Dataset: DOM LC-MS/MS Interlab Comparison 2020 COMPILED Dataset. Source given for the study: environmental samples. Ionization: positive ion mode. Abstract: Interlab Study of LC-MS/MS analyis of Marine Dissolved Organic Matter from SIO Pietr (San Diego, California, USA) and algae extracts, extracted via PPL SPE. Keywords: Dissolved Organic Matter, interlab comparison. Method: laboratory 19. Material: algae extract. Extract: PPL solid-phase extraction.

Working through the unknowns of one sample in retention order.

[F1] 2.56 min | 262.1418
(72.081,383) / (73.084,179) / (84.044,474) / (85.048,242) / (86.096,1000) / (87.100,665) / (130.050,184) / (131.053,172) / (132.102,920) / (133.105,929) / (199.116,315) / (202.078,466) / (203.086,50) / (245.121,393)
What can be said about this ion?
Ion formula probably C13H21NNaO3+. Another ion of the same compound would help confirm this.

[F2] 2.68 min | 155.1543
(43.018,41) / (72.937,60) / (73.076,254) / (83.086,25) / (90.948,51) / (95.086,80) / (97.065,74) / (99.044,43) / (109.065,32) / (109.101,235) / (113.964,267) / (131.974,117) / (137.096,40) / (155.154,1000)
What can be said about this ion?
Ion C9H19N2+, likely [M+H]+ of C9H18N2; structure open.

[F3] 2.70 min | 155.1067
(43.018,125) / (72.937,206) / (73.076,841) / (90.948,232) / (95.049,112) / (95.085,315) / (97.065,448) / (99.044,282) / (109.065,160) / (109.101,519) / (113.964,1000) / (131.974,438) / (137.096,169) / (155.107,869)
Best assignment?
Ion C9H15O2+, likely [M+H]+ of C9H14O2; structure open.

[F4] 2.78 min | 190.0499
(115.970,36) / (116.966,49) / (138.986,104) / (139.982,134) / (144.044,29) / (144.961,27) / (162.055,851) C9H8NO2+ / (166.981,177) / (167.977,294) / (172.076,39) / (175.099,27) / (190.050,1000) C10H8NO3+ (precursor)
What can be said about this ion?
[M+H]+ of C10H7NO3, probably Kynurenic acid, O=C(O)c1cc(=O)c2ccccc2[nH]1.
Possible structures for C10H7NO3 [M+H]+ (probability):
0.80 Kynurenic acid, O=C(O)c1cc(=O)c2ccccc2[nH]1
0.20 other

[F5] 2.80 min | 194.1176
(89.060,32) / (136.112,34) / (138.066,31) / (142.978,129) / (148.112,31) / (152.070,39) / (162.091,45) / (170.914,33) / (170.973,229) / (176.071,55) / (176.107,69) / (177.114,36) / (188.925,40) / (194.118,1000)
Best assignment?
Ion formula probably C11H16NO2+.

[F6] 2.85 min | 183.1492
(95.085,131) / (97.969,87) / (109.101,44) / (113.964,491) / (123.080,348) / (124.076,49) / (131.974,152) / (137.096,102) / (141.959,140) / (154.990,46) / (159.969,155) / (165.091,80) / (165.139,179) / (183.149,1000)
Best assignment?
Ion formula probably C10H19N2O+.

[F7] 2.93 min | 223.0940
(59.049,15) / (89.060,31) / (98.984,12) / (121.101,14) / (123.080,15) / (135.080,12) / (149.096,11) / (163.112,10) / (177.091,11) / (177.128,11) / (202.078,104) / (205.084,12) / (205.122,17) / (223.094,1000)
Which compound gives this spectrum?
Ion formula probably C10H16NaO4+. This scan alone may not settle the call.

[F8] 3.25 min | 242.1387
(70.065,77) C4H8N+ / (80.049,58) C5H6N+ / (88.039,117) C3H6NO2+ / (95.086,109) C7H11+ / (122.096,954) C8H12N+ / (123.080,42) / (126.055,44) C6H8NO2+ / (140.071,30) / (150.091,90) C9H12NO+ / (168.102,73) C9H14NO2+ / (182.118,1000) C10H16NO2+ / (202.078,91) / (210.112,46) C11H16NO3+ / (242.139,719) C12H20NO4+ (precursor)
Which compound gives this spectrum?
[M+H]+ of C12H19NO4; best candidate, uncertain: C=C(C)C1CNC(C(=O)OC)C1CC(=O)OC. Class: Carboxylic acids and derivatives.
Possible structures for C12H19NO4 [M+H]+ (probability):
0.51 C=C(C)C1CNC(C(=O)OC)C1CC(=O)OC
0.49 other

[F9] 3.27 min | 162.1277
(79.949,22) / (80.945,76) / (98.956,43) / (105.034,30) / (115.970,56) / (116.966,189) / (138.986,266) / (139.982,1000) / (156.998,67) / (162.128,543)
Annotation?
Reads as inorganic or metal-containing ion.

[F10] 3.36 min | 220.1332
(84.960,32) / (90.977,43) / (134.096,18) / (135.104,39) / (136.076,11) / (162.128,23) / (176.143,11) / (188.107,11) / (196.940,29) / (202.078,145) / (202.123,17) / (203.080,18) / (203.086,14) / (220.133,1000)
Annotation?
Ion C13H18NO2+, likely [M+H]+ of C13H17NO2; structure open.

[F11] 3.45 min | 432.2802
(59.049,35) / (87.044,50) C4H7O2+ / (89.060,1000) C4H9O2+ / (133.086,615) C6H13O3+ / (177.112,172) C8H17O4+ / (202.078,89) / (221.138,30) / (371.227,24) / (415.254,175) C18H39O10+
Best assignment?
[M+NH4]+ of C18H38O10, probably Nonaethylene glycol, OCCOCCOCCOCCOCCOCCOCCOCCOCCO.
Possible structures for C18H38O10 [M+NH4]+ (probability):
0.88 Nonaethylene glycol, OCCOCCOCCOCCOCCOCCOCCOCCOCCO
0.12 other

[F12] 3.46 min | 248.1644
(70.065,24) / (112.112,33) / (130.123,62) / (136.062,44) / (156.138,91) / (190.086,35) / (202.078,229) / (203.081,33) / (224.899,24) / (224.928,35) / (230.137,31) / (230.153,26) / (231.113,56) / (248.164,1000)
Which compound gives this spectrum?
Ion C15H22NO2+, likely [M+H]+ of C15H21NO2; structure open.

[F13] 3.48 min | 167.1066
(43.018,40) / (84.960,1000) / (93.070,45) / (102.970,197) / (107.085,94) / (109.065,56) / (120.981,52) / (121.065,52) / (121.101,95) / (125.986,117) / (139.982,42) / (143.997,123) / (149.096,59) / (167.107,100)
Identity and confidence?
Ion formula probably C10H15O2+. Much of the strong signal is not assigned to this ion.

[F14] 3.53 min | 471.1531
(73.028,104) C3H5O2+ / (86.096,93) / (97.101,154) C7H13+ / (107.086,89) C8H11+ / (109.028,109) C6H5O2+ / (111.044,194) C6H7O2+ / (125.096,311) / (127.039,80) C6H7O3+ / (171.102,155) C9H15O3+ / (189.112,595) C9H17O4+ / (191.001,76) C6H7O5S+ / (202.078,1000) / (245.138,141) C12H21O5+ / (471.154,347) C18H31O12S+ (precursor)
What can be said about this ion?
A weak lead: SQMG 9:1;O2, C18H32O13S, [M+H-H2O]+.

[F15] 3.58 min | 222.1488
(91.054,13) C7H7+ / (133.101,11) C10H13+ / (148.089,12) / (162.128,88) C11H16N+ / (163.123,13) / (176.143,17) C12H18N+ / (190.123,199) C12H16NO+ / (192.138,15) C12H18NO+ / (202.078,135) / (204.102,23) / (204.115,20) C13H16O2+• / (204.138,128) C13H18NO+ / (205.142,10) / (222.149,1000) C13H20NO2+ (precursor)
What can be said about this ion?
Ion formula probably C13H20NO2+.
